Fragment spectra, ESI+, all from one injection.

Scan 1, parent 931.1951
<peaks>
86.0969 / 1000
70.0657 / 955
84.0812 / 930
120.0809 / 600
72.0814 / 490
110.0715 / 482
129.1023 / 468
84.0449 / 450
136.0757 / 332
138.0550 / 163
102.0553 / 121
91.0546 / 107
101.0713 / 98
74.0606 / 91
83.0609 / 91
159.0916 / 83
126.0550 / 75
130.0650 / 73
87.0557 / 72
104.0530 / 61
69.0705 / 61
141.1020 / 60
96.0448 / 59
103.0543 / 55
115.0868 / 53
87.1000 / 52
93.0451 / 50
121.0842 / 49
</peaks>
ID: Low-mass fragments fit 159.0916 C10H11N2+, 141.1020 C7H13N2O+, 138.0550 C7H8NO2+, 136.0757 C8H10NO+, 130.0650 C9H8N+, 129.1023 C6H13N2O+, 126.0550 C6H8NO2+, 120.0809 C8H10N+, 115.0868 C5H11N2O+, 110.0715 C5H8N3+, 103.0543 C8H7+, 102.0553 C4H8NO2+, 101.0713 C4H9N2O+, 96.0448 C5H6NO+, 93.0451 C5H5N2+, 91.0546 C7H7+, 87.0557 C3H7N2O+, 86.0969 C5H12N+, 84.0812 C5H10N+, 84.0449 C4H6NO+, 83.0609 C4H7N2+. tR 2.8 min.

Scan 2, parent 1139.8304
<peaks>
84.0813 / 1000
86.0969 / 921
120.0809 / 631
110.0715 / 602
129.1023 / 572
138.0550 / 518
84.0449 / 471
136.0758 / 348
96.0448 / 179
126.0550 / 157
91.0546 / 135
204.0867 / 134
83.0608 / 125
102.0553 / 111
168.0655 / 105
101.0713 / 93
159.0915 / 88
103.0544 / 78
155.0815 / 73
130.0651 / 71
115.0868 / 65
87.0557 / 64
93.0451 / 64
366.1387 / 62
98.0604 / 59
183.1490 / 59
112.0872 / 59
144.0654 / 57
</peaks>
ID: Low-mass fragments fit 168.0655 C8H10NO3+, 159.0915 C10H11N2+, 155.0815 C7H11N2O2+, 144.0654 C6H10NO3+, 138.0550 C7H8NO2+, 136.0758 C8H10NO+, 130.0651 C9H8N+, 129.1023 C6H13N2O+, 126.0550 C6H8NO2+, 120.0809 C8H10N+, 115.0868 C5H11N2O+, 112.0872 C5H10N3+, 110.0715 C5H8N3+, 103.0544 C8H7+, 102.0553 C4H8NO2+, 101.0713 C4H9N2O+, 98.0604 C5H8NO+, 96.0448 C5H6NO+, 93.0451 C5H5N2+, 91.0546 C7H7+, 87.0557 C3H7N2O+, 86.0969 C5H12N+, 84.0813 C5H10N+, 84.0449 C4H6NO+, 83.0608 C4H7N2+. tR 2.8 min.

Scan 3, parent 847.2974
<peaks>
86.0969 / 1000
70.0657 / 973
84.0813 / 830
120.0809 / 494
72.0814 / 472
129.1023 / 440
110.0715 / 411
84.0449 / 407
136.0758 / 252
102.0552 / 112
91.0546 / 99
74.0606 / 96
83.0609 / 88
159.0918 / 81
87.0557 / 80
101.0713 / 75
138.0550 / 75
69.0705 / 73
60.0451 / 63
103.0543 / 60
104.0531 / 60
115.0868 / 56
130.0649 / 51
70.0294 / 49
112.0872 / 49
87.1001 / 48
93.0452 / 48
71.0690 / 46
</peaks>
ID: Low-mass fragments fit 159.0918 C10H11N2+, 138.0550 C7H8NO2+, 136.0758 C8H10NO+, 130.0649 C9H8N+, 129.1023 C6H13N2O+, 120.0809 C8H10N+, 115.0868 C5H11N2O+, 110.0715 C5H8N3+, 103.0543 C8H7+, 102.0552 C4H8NO2+, 101.0713 C4H9N2O+, 91.0546 C7H7+, 87.0557 C3H7N2O+, 86.0969 C5H12N+, 84.0813 C5H10N+, 84.0449 C4H6NO+, 83.0609 C4H7N2+. tR 2.8 min.

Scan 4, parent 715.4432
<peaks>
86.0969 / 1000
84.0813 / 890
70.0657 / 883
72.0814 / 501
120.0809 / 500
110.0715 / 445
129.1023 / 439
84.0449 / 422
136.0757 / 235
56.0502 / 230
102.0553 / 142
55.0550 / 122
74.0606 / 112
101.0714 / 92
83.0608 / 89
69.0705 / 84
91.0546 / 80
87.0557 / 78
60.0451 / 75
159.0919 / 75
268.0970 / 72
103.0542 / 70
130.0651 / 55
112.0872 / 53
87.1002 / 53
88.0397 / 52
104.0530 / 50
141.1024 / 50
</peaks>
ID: Low-mass fragments fit 159.0919 C10H11N2+, 136.0757 C8H10NO+, 130.0651 C9H8N+, 129.1023 C6H13N2O+, 120.0809 C8H10N+, 112.0872 C5H10N3+, 110.0715 C5H8N3+, 103.0542 C8H7+, 102.0553 C4H8NO2+, 101.0714 C4H9N2O+, 91.0546 C7H7+, 88.0397 C3H6NO2+, 87.0557 C3H7N2O+, 86.0969 C5H12N+, 84.0813 C5H10N+, 84.0449 C4H6NO+, 83.0608 C4H7N2+, 74.0606 C3H8NO+. tR 2.7 min.

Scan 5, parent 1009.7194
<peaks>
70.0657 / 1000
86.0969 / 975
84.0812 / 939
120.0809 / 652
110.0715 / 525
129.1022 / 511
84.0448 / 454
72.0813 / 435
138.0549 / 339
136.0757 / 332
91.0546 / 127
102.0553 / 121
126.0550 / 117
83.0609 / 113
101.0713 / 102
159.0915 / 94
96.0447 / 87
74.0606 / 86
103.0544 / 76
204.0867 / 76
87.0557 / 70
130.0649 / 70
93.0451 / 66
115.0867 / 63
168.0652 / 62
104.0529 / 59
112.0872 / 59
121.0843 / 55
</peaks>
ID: Low-mass fragments fit 168.0652 C8H10NO3+, 159.0915 C10H11N2+, 138.0549 C7H8NO2+, 136.0757 C8H10NO+, 130.0649 C9H8N+, 129.1022 C6H13N2O+, 126.0550 C6H8NO2+, 120.0809 C8H10N+, 115.0867 C5H11N2O+, 112.0872 C5H10N3+, 110.0715 C5H8N3+, 103.0544 C8H7+, 102.0553 C4H8NO2+, 101.0713 C4H9N2O+, 96.0447 C5H6NO+, 93.0451 C5H5N2+, 91.0546 C7H7+, 87.0557 C3H7N2O+, 86.0969 C5H12N+, 84.0812 C5H10N+, 84.0448 C4H6NO+, 83.0609 C4H7N2+. tR 2.8 min.

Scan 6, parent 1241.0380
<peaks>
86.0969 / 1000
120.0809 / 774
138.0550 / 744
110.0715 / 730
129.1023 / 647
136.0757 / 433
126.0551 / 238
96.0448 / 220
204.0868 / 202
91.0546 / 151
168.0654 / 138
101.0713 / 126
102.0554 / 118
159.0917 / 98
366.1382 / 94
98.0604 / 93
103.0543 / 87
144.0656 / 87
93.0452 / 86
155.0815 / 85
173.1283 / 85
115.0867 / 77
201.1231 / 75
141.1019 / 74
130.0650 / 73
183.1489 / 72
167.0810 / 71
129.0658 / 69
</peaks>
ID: Low-mass fragments fit 173.1283 C8H17N2O2+, 168.0654 C8H10NO3+, 159.0917 C10H11N2+, 155.0815 C7H11N2O2+, 144.0656 C6H10NO3+, 141.1019 C7H13N2O+, 138.0550 C7H8NO2+, 136.0757 C8H10NO+, 130.0650 C9H8N+, 129.1023 C6H13N2O+, 129.0658 C5H9N2O2+, 126.0551 C6H8NO2+, 120.0809 C8H10N+, 115.0867 C5H11N2O+, 110.0715 C5H8N3+, 103.0543 C8H7+, 102.0554 C4H8NO2+, 101.0713 C4H9N2O+, 98.0604 C5H8NO+, 96.0448 C5H6NO+, 93.0452 C5H5N2+, 91.0546 C7H7+, 86.0969 C5H12N+. tR 2.9 min.

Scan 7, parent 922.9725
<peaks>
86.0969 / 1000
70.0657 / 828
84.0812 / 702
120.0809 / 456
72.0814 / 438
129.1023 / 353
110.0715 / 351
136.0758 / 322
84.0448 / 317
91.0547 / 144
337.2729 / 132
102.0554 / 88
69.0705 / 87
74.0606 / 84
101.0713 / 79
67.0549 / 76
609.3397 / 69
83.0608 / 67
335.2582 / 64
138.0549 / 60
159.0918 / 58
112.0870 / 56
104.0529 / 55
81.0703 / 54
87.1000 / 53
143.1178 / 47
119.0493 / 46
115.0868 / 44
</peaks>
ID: Low-mass fragments fit 159.0918 C10H11N2+, 138.0549 C7H8NO2+, 136.0758 C8H10NO+, 129.1023 C6H13N2O+, 120.0809 C8H10N+, 112.0870 C5H10N3+, 110.0715 C5H8N3+, 102.0554 C4H8NO2+, 101.0713 C4H9N2O+, 91.0547 C7H7+, 86.0969 C5H12N+, 84.0812 C5H10N+, 84.0448 C4H6NO+, 83.0608 C4H7N2+, 81.0703 C6H9+. tR 2.9 min.

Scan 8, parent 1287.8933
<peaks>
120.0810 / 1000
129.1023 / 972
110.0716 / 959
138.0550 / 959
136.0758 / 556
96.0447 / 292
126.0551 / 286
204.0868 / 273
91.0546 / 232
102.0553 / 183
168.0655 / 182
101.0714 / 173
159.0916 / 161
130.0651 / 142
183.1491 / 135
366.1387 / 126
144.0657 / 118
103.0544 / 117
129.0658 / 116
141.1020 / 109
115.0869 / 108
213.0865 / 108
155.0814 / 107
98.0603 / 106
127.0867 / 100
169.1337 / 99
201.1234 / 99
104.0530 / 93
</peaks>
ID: Low-mass fragments fit 169.1337 C9H17N2O+, 168.0655 C8H10NO3+, 159.0916 C10H11N2+, 155.0814 C7H11N2O2+, 144.0657 C6H10NO3+, 141.1020 C7H13N2O+, 138.0550 C7H8NO2+, 136.0758 C8H10NO+, 130.0651 C9H8N+, 129.1023 C6H13N2O+, 129.0658 C5H9N2O2+, 127.0867 C6H11N2O+, 126.0551 C6H8NO2+, 120.0810 C8H10N+, 115.0869 C5H11N2O+, 110.0716 C5H8N3+, 103.0544 C8H7+, 102.0553 C4H8NO2+, 101.0714 C4H9N2O+, 98.0603 C5H8NO+, 96.0447 C5H6NO+, 91.0546 C7H7+. tR 2.8 min.

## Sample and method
Sample origin: Mus musculus
Instrument: Q Exactive
Preparation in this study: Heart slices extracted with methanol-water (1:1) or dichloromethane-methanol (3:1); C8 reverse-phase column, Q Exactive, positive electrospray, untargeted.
Run type: standard
Method: C8 column, positive mode, Q Exactive
Project: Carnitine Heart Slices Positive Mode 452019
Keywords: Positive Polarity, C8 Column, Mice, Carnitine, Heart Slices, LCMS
